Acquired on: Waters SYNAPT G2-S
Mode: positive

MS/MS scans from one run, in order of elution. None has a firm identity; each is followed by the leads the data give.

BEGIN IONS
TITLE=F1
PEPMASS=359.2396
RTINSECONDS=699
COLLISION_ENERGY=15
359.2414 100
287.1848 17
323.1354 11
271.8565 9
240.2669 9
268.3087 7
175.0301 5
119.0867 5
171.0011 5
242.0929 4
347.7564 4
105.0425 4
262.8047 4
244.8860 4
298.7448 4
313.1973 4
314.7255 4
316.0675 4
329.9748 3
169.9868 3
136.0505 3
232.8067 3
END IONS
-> Losses from the precursor: C2H6O to 313.1973. Low-mass fragments fit 119.0867 C9H11+.

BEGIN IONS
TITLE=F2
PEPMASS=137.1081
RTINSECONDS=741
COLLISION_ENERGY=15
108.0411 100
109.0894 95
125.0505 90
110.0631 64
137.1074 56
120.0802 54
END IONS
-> Composition C8H13N2+; not identified further. A better scan would help confirm this. The spectrum may be mixed.

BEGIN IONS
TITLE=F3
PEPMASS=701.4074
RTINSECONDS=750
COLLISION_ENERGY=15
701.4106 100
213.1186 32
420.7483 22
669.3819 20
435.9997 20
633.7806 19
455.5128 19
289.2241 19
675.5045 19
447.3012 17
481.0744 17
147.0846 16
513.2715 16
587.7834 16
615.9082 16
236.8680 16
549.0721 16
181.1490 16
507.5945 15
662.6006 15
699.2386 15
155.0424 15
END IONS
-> Tentative composition C42H63KO4P+. This ion alone may not settle the call. Some main peaks are unassigned, so the spectrum may be mixed.

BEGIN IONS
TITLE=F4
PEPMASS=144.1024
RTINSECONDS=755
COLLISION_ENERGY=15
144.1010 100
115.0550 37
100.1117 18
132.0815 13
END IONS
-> Tentative composition C7H14NO2+. A better scan would help confirm this.

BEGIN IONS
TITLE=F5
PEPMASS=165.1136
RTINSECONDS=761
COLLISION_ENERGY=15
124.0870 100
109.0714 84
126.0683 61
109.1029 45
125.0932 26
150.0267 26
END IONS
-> Tentative composition C8H13N4+. A better scan would help confirm this. Some main peaks are unassigned, so the spectrum may be mixed. The spectrum may be mixed.

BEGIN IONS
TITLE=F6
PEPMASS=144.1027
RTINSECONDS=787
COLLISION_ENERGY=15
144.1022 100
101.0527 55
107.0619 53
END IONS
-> Tentative composition C7H14NO2+. A better scan would help confirm this.

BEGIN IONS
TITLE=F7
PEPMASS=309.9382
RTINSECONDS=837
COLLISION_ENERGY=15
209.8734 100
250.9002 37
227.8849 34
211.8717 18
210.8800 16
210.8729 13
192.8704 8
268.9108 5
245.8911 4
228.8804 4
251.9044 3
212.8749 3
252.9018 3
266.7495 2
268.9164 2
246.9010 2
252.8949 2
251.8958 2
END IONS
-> Likely inorganic or metal-containing ion.

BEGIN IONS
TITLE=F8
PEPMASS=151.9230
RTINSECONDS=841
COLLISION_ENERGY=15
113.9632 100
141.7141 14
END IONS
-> Likely inorganic or metal-containing ion. A better scan would help confirm this.

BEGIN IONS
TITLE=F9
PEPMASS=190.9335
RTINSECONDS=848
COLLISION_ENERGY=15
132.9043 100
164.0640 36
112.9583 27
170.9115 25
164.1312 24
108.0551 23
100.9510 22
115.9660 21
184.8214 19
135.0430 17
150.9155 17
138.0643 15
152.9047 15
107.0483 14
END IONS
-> Likely inorganic or metal-containing ion. A better scan would help confirm this.

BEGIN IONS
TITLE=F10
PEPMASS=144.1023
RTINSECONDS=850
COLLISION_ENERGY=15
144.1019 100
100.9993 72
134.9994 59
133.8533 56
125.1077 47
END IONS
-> Tentative composition C7H14NO2+. Some main peaks are unassigned, so the spectrum may be mixed.

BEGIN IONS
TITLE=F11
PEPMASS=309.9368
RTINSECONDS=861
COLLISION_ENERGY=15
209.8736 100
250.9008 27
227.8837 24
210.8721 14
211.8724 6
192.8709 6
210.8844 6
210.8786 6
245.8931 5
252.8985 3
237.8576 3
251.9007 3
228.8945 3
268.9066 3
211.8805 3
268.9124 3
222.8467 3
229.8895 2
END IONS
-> Likely inorganic or metal-containing ion.

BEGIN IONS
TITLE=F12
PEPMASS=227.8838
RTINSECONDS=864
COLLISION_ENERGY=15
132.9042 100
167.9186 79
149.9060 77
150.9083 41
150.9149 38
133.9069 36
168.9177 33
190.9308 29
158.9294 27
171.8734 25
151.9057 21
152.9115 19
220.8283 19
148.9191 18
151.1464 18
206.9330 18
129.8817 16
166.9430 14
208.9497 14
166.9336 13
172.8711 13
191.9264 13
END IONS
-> Likely inorganic or metal-containing ion. A better scan would help confirm this.

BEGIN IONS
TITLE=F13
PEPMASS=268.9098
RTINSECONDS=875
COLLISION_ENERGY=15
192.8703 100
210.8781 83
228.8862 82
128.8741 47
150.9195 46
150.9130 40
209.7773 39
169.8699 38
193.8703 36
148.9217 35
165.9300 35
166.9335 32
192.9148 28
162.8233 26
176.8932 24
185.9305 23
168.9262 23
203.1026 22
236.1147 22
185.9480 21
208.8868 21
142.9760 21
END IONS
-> Not annotated.

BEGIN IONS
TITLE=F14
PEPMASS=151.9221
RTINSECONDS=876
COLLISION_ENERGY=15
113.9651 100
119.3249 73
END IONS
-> Likely inorganic or metal-containing ion. A better scan would help confirm this.
